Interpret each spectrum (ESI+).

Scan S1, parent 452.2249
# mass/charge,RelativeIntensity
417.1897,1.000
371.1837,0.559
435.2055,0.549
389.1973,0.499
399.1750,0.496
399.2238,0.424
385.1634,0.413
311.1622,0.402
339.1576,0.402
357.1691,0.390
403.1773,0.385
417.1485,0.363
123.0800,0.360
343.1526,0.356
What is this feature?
Low-mass fragments fit 123.0800 C8H11O+. It comes off at 406 s.

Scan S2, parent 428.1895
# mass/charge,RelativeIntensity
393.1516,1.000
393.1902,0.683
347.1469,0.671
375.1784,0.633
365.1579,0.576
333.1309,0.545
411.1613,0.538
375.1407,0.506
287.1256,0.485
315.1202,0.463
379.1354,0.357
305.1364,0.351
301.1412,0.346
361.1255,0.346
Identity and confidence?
No annotation. It comes off at 357 s.

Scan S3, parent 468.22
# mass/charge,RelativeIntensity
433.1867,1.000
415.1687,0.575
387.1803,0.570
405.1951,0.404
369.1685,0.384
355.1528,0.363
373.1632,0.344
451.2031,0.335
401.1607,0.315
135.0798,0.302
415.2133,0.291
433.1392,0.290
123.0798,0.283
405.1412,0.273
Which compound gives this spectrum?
Low-mass fragments fit 135.0798 C9H11O+, 123.0798 C8H11O+. It comes off at 366 s.

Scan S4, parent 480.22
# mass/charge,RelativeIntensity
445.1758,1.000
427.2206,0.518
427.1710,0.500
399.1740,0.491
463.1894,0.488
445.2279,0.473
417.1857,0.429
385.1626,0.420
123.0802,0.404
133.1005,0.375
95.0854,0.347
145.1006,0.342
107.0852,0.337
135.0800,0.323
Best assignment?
Low-mass fragments fit 145.1006 C11H13+, 135.0800 C9H11O+, 133.1005 C10H13+, 123.0802 C8H11O+, 107.0852 C8H11+, 95.0854 C7H11+. It comes off at 404 s.

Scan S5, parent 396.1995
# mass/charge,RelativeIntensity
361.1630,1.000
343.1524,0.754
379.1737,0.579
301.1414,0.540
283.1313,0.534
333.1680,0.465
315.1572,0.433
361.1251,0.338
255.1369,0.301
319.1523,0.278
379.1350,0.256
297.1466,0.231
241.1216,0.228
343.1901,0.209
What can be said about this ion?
No confident match or formula. It comes off at 359 s.

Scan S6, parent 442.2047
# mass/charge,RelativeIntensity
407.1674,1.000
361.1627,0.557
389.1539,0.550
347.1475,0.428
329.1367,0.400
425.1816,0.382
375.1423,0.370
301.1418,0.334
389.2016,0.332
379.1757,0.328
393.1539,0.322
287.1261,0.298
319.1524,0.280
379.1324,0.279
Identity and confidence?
Not annotated. It comes off at 367 s.

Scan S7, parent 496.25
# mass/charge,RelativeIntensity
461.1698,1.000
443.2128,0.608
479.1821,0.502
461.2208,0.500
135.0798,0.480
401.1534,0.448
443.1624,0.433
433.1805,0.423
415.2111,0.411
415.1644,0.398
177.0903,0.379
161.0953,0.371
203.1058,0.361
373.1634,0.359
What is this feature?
Low-mass fragments fit 135.0798 C9H11O+. It comes off at 379 s.

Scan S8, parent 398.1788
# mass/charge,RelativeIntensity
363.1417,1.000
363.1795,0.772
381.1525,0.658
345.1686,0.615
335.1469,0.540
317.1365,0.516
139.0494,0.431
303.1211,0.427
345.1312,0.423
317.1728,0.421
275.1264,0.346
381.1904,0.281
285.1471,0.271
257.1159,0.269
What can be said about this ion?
Low-mass fragments fit 139.0494 C6H7N2O2+. It comes off at 356 s.

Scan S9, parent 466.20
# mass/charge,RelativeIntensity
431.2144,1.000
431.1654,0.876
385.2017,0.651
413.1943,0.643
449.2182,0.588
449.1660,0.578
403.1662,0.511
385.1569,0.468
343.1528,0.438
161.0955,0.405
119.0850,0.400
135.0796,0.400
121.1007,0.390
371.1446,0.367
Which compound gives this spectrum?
Reads as calcium adduct ion (CaC18H38N2O7S+). Confidence 0.51. It comes off at 402 s.

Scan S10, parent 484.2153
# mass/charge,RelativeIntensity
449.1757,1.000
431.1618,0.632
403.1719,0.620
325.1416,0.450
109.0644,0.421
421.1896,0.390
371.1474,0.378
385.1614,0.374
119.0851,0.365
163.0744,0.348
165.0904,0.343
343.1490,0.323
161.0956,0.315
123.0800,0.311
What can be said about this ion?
Low-mass fragments fit 123.0800 C8H11O+, 119.0851 C9H11+, 109.0644 C7H9O+. It comes off at 359 s.

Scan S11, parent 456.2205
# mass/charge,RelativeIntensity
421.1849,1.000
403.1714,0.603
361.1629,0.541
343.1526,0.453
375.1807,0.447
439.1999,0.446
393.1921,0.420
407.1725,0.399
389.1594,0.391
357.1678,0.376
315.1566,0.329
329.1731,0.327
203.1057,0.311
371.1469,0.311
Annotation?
Unassigned. It comes off at 395 s.

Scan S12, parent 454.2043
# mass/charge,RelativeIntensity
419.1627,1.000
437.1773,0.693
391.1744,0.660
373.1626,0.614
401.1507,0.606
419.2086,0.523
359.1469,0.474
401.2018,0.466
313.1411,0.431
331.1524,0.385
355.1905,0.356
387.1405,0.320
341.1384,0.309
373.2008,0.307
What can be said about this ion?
Not annotated. It comes off at 374 s.

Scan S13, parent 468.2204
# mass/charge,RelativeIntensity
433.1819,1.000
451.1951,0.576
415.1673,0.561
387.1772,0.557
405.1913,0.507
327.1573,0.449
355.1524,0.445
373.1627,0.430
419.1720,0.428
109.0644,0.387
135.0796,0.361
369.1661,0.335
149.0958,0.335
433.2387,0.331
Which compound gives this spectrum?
Low-mass fragments fit 149.0958 C10H13O+, 109.0644 C7H9O+. It comes off at 396 s.

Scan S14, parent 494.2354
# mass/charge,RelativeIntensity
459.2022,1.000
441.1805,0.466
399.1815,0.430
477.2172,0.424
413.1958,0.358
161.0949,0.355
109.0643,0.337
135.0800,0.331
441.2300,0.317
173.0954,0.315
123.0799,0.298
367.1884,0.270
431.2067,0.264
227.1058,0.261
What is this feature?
Low-mass fragments fit 135.0800 C9H11O+, 123.0799 C8H11O+, 109.0643 C7H9O+. It comes off at 396 s.

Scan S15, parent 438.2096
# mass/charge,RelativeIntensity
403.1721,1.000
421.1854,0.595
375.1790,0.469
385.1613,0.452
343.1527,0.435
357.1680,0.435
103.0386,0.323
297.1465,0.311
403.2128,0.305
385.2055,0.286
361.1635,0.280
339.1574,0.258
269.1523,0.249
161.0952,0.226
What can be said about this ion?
Low-mass fragments fit 103.0386 C4H7O3+. It comes off at 393 s.

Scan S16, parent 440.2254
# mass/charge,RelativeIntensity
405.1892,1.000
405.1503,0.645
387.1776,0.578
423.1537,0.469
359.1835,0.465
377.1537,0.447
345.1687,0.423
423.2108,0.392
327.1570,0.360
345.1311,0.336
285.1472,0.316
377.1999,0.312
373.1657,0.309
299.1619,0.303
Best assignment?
Not annotated. It comes off at 399 s.

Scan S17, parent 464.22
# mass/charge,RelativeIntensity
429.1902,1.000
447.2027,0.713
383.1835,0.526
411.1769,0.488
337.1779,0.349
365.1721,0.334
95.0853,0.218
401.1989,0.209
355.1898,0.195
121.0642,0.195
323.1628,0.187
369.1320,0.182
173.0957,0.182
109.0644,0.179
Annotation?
Low-mass fragments fit 121.0642 C8H9O+, 109.0644 C7H9O+, 95.0853 C7H11+. It comes off at 388 s.

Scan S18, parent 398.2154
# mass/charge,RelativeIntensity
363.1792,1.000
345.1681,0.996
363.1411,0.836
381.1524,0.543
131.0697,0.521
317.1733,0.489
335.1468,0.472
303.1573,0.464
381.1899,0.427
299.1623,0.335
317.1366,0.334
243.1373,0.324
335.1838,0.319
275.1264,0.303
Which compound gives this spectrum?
Low-mass fragments fit 131.0697 C6H11O3+. It comes off at 386 s.

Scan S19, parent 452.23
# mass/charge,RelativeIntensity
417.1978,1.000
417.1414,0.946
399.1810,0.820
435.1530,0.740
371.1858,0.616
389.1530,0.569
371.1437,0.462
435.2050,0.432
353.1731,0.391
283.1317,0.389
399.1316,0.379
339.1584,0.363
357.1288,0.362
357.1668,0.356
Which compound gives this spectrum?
No annotation. It comes off at 352 s.

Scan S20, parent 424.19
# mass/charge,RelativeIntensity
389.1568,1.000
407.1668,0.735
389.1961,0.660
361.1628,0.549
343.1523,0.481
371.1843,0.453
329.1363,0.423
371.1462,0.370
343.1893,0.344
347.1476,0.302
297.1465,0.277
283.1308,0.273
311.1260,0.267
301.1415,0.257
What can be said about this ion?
Likely metal adduct ion. A better scan would help confirm this. Confidence 0.71. It comes off at 370 s.

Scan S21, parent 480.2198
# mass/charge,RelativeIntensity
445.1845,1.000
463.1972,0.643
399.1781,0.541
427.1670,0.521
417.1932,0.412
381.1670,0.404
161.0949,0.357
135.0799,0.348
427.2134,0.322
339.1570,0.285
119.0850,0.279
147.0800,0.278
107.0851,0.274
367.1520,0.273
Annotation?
Low-mass fragments fit 135.0799 C9H11O+, 119.0850 C9H11+, 107.0851 C8H11+. It comes off at 365 s.

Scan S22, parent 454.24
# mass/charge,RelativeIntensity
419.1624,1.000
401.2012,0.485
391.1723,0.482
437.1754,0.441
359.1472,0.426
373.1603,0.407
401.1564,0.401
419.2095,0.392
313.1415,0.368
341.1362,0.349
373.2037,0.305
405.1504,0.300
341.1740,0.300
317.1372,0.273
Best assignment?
No annotation. It comes off at 387 s.

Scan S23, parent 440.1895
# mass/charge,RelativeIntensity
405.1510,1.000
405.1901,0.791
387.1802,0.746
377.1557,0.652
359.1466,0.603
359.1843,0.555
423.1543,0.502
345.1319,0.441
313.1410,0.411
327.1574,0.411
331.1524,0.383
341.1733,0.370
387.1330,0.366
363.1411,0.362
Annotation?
Unassigned. It comes off at 369 s.

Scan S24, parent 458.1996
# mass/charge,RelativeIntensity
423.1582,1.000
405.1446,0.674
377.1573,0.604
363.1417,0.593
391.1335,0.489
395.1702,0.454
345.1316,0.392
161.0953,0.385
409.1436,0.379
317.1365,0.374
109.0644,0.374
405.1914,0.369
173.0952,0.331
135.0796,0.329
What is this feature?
Low-mass fragments fit 109.0644 C7H9O+. It comes off at 358 s.

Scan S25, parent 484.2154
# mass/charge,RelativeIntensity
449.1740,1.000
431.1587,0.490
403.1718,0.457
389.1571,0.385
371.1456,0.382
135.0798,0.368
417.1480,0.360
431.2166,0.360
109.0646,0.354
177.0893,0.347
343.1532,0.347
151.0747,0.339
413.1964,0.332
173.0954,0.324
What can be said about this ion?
Low-mass fragments fit 135.0798 C9H11O+, 109.0646 C7H9O+. It comes off at 383 s.

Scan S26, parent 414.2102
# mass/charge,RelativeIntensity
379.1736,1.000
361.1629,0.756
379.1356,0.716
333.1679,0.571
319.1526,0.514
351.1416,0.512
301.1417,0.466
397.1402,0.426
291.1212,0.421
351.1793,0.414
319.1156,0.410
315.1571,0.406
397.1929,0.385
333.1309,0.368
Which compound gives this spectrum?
Unassigned. It comes off at 361 s.

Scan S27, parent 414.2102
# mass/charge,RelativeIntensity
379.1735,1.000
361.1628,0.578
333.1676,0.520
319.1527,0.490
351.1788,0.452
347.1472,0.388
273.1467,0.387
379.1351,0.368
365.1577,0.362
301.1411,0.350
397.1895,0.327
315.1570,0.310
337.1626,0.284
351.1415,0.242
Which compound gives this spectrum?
No annotation. It comes off at 398 s.

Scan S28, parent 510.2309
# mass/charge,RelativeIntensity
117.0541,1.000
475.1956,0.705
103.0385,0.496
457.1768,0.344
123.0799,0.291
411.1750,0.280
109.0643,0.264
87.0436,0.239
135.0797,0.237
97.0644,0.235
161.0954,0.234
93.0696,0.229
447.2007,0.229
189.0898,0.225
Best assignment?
Low-mass fragments fit 135.0797 C9H11O+, 123.0799 C8H11O+, 117.0541 C5H9O3+, 109.0643 C7H9O+, 103.0385 C4H7O3+, 97.0644 C6H9O+, 93.0696 C7H9+, 87.0436 C4H7O2+. It comes off at 364 s.

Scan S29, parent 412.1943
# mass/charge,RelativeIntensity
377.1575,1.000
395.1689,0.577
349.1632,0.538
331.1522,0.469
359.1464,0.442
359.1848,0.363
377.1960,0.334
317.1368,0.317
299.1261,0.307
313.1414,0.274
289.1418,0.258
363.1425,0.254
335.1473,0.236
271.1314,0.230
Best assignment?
Not annotated. It comes off at 367 s.

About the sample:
Source given for the study: environmental samples
MS platform: Q Exactive
Study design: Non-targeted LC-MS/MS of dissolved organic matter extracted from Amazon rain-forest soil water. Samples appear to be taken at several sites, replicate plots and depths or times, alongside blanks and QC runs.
Extract: solid phase extraction (PPL), methanol
Material: soil dissolved organic matter
Method: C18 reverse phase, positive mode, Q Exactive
Setting: Amazon rain-forest soil
Data set: Soil DOM
